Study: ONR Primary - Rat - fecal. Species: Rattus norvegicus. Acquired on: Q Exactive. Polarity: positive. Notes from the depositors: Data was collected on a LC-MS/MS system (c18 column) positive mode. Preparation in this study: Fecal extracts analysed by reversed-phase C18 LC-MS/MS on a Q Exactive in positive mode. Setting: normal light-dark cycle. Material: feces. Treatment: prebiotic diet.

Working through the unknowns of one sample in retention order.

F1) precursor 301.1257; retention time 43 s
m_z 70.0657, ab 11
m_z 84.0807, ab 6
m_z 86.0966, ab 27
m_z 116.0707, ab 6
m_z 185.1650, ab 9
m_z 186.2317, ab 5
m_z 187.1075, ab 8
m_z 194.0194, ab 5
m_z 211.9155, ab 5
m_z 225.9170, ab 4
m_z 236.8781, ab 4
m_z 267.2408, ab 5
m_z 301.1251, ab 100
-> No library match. No confident formula. By mass alone: 116.0707 C5H10NO2+, 86.0966 C5H12N+, 84.0807 C5H10N+, 70.0657 C4H8N+.

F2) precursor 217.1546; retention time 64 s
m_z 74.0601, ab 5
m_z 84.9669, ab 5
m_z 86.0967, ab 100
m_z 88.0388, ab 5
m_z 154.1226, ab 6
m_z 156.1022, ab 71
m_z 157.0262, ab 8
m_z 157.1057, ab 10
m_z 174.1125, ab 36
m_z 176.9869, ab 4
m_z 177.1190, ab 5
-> Ion C10H21N2O3+, likely [M+H]+ of C10H20N2O3; structure open. Class: Carboxylic acids and derivatives.
Assigned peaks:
  174.1125 = C8H16NO3+ loss of C2H5N
  156.1022 = C8H14NO2+ loss of C2H7NO
  154.1226 = C9H16NO+ loss of CH5NO2
  88.0388 = C3H6NO2+ loss of C7H15NO
  86.0967 = C5H12N+ loss of C5H9NO3
  74.0601 = C3H8NO+ loss of C7H13NO2

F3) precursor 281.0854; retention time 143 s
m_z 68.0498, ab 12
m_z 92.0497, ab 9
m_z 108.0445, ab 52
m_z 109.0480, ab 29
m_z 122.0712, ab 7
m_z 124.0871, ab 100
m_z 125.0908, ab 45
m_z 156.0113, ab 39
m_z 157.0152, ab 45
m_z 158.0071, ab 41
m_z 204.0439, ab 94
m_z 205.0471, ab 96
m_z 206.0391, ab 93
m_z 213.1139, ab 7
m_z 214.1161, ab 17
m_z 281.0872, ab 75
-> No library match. No confident formula. By mass alone: 124.0871 C6H10N3+, 122.0712 C6H8N3+, 68.0498 C4H6N+.

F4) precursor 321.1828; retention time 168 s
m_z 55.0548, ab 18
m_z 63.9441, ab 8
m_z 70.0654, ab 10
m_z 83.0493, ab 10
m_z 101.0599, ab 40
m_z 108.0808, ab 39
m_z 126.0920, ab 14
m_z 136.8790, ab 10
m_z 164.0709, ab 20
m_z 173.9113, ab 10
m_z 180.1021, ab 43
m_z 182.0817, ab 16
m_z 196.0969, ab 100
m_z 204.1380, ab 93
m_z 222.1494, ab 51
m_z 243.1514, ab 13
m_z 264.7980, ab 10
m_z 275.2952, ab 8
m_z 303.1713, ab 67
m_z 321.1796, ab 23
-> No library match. No confident formula. By mass alone: 126.0920 C7H12NO+, 108.0808 C7H10N+, 101.0599 C5H9O2+, 83.0493 C5H7O+, 70.0654 C4H8N+, 55.0548 C4H7+.

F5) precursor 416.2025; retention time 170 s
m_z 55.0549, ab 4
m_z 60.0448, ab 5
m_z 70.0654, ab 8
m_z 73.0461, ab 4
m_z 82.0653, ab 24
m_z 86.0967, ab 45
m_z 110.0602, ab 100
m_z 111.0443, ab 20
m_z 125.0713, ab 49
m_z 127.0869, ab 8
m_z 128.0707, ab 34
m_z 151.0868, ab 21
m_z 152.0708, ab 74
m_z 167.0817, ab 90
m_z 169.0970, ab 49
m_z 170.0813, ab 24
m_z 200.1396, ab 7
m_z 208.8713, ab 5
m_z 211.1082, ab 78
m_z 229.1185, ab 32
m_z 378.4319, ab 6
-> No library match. Candidate ion formulas, none certain: C18H30N3O8+ 0.47. By mass alone: 170.0813 C8H12NO3+, 167.0817 C8H11N2O2+, 152.0708 C8H10NO2+, 151.0868 C8H11N2O+, 128.0707 C6H10NO2+, 127.0869 C6H11N2O+, 125.0713 C6H9N2O+, 111.0443 C6H7O2+, 110.0602 C6H8NO+, 86.0967 C5H12N+, 82.0653 C5H8N+, 70.0654 C4H8N+.

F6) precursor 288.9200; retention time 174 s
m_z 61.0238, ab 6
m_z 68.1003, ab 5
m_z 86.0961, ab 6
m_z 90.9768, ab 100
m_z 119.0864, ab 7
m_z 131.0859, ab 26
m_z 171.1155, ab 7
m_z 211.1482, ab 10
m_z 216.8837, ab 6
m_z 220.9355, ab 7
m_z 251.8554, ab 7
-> Reads as inorganic or metal-containing ion. This scan alone may not settle the call.

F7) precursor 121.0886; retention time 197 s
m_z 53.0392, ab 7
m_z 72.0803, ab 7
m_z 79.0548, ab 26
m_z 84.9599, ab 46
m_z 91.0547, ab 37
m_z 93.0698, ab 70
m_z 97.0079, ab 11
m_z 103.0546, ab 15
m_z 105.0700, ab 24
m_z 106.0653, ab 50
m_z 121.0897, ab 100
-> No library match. No confident formula. By mass alone: 106.0653 C7H8N+, 105.0700 C8H9+, 93.0698 C7H9+, 91.0547 C7H7+, 79.0548 C6H7+, 53.0392 C4H5+.

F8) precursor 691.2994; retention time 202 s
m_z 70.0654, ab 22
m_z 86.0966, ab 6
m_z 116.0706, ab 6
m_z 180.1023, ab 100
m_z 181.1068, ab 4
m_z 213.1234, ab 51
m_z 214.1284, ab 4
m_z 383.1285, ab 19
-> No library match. Candidate ion formulas, none certain: C39H44N2NaO8+ 0.22. By mass alone: 116.0706 C5H10NO2+, 86.0966 C5H12N+, 70.0654 C4H8N+.

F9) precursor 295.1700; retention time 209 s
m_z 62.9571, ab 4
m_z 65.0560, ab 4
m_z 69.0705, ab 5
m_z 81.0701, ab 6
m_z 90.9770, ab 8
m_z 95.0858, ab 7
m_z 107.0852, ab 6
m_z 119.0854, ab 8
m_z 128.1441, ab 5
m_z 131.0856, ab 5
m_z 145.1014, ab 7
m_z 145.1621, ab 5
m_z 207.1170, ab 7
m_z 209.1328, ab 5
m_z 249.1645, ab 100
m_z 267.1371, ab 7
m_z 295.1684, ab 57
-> Ion formula C20H23O2+; adduct and structure open. This scan alone may not settle the call.
Assigned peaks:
  295.1684 = C20H23O2+ precursor
  267.1371 = C18H19O2+ loss of C2H4
  249.1645 = C19H21+ loss of CH2O2
  209.1328 = C16H17+ loss of C4H6O2
  207.1170 = C16H15+ loss of C4H8O2
  145.1014 = C11H13+ loss of C9H10O2
  131.0856 = C10H11+ loss of C10H12O2
  119.0854 = C9H11+ loss of C11H12O2
  107.0852 = C8H11+ loss of C12H12O2
  95.0858 = C7H11+
  81.0701 = C6H9+
  69.0705 = C5H9+

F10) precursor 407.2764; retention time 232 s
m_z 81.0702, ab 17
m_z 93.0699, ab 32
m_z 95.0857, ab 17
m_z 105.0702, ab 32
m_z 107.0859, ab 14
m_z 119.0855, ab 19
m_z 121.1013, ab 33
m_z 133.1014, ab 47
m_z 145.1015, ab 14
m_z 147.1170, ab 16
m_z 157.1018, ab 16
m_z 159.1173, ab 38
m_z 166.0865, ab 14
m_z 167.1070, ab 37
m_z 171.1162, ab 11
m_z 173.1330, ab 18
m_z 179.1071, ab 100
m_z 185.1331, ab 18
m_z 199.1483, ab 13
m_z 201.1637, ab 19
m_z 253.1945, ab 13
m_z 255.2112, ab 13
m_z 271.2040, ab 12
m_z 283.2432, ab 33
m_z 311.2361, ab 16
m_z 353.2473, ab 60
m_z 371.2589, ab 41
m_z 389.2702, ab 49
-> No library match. No confident formula. By mass alone: 173.1330 C13H17+, 159.1173 C12H15+, 157.1018 C12H13+, 147.1170 C11H15+, 145.1015 C11H13+, 133.1014 C10H13+, 121.1013 C9H13+, 119.0855 C9H11+, 107.0859 C8H11+, 105.0702 C8H9+, 95.0857 C7H11+, 93.0699 C7H9+, 81.0702 C6H9+.

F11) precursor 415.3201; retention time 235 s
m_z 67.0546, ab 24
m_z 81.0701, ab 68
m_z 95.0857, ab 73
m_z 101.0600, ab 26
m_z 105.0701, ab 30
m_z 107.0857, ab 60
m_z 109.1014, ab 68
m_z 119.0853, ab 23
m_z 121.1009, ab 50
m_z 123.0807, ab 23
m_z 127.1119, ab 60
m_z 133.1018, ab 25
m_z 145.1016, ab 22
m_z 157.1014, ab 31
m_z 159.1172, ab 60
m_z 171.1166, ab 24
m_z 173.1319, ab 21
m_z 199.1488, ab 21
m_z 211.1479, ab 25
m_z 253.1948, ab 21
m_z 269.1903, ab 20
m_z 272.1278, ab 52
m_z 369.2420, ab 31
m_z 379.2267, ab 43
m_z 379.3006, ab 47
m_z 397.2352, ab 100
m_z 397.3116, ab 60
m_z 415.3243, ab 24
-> Ion formula C27H43O3+; adduct and structure open.
Assigned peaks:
  415.3243 = C27H43O3+ precursor
  397.3116 = C27H41O2+ loss of H2O
  379.3006 = C27H39O+ loss of 2 H2O
  269.1903 = C19H25O+ loss of C8H18O2
  253.1948 = C19H25+ loss of C8H18O3
  211.1479 = C16H19+
  199.1488 = C15H19+
  173.1319 = C13H17+
  171.1166 = C13H15+
  159.1172 = C12H15+
  157.1014 = C12H13+
  145.1016 = C11H13+
  133.1018 = C10H13+
  127.1119 = C8H15O+
  123.0807 = C8H11O+
  121.1009 = C9H13+
  119.0853 = C9H11+
  109.1014 = C8H13+
  107.0857 = C8H11+
  105.0701 = C8H9+
  101.0600 = C5H9O2+
  95.0857 = C7H11+
  81.0701 = C6H9+
  67.0546 = C5H7+

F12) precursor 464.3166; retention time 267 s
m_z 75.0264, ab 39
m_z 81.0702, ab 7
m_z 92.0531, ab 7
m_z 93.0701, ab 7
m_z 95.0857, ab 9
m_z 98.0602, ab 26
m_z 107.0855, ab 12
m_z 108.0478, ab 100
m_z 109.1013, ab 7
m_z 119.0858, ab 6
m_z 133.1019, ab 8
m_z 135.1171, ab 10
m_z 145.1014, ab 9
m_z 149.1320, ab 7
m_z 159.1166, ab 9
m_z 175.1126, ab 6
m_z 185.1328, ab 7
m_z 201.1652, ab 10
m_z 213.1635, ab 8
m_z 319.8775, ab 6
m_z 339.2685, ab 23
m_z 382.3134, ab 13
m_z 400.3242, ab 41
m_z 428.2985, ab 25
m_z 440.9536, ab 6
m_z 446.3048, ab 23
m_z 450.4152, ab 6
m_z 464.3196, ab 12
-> Best ion formula, uncertain: C27H46NO3S+.
Assigned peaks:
  464.3196 = C27H46NO3S+ precursor
  428.2985 = C27H42NOS+ loss of 2 H2O
  382.3134 = C23H44NOS+ loss of C4H2O2
  339.2685 = C24H35O+ loss of C3H11NO2S
  213.1635 = C16H21+
  185.1328 = C14H17+
  175.1126 = C12H15O+
  159.1166 = C12H15+
  149.1320 = C11H17+
  145.1014 = C11H13+
  135.1171 = C10H15+
  133.1019 = C10H13+
  119.0858 = C9H11+
  109.1013 = C8H13+
  108.0478 = C3H10NOS+
  107.0855 = C8H11+
  98.0602 = C5H8NO+
  95.0857 = C7H11+
  93.0701 = C7H9+
  92.0531 = C3H10NS+
  81.0702 = C6H9+
  75.0264 = C3H7S+

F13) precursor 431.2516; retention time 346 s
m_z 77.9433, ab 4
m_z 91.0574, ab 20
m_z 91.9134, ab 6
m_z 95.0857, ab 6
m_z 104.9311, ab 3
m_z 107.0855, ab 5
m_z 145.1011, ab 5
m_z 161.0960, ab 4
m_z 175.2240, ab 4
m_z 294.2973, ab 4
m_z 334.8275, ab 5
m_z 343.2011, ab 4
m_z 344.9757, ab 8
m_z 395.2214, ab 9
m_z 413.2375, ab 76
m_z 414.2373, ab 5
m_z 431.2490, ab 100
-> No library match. No confident formula. By mass alone: 145.1011 C11H13+, 107.0855 C8H11+, 95.0857 C7H11+.

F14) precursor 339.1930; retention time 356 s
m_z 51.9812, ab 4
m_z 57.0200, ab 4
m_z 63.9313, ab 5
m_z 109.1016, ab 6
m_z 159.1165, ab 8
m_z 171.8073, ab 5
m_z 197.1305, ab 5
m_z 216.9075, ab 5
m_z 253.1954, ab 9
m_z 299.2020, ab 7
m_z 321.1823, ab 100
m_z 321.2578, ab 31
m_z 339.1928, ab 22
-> Ion C20H28NaO3+, likely [M+Na]+ of C20H28O3; structure open.
Candidates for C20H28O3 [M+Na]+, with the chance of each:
  CC(C)(O)c1ccc2c(c1)CCC1C(C)(C(=O)O)CCCC21C, p=0.43
  CC(C)c1ccc2c(c1)C(O)CC1C(C)(C(=O)O)CCCC21C, p=0.10
  none of these, p=0.47
Assigned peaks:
  339.1928 = C20H28NaO3+ precursor
  321.1823 = C20H26NaO2+ loss of H2O
  299.2020 = C20H27O2+ loss of HNaO
  253.1954 = C19H25+ loss of CH3NaO3
  159.1165 = C12H15+ loss of C8H13NaO3
  109.1016 = C8H13+

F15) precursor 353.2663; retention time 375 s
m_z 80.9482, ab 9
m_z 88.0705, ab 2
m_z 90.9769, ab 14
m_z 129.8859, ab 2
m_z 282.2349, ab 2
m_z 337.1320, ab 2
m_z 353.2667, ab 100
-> Best ion formula, uncertain: C19H38NaO4+. Another ion of the same compound would help confirm this.

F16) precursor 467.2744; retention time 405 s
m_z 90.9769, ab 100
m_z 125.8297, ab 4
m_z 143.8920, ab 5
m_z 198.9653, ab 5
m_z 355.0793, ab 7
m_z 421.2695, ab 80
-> Best ion formula, uncertain: C22H45KNaO6+. Another ion of the same compound would help confirm this.

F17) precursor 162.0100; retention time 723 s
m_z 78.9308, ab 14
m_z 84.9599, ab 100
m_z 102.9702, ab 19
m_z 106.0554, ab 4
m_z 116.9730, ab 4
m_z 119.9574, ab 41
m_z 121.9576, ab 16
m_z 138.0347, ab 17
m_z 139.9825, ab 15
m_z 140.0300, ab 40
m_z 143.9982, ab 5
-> Reads as inorganic or metal-containing ion.

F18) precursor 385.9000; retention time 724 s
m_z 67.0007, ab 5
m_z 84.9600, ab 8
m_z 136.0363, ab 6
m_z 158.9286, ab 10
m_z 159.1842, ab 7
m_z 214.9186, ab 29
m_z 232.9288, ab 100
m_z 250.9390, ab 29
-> Reads as inorganic or metal-containing ion.
